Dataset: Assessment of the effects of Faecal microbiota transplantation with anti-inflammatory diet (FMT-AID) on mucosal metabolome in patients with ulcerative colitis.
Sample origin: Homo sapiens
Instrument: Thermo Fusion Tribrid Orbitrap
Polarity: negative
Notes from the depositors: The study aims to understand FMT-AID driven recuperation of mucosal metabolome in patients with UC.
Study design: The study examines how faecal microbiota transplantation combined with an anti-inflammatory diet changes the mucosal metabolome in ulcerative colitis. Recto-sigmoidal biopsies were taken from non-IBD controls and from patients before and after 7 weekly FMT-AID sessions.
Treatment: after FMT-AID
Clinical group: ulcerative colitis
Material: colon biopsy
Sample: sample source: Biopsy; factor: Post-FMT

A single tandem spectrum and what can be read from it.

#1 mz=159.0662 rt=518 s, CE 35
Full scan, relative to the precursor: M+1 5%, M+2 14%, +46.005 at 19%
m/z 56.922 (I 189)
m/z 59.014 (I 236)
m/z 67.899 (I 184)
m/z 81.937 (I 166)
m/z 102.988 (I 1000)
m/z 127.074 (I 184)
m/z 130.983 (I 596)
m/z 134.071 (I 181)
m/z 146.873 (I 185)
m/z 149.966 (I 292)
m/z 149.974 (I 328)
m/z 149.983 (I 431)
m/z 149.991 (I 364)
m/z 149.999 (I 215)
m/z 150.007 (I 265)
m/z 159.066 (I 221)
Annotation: Tentative composition C7H11O4-. A better scan would help confirm this. Much of the strong signal is not assigned to this ion.
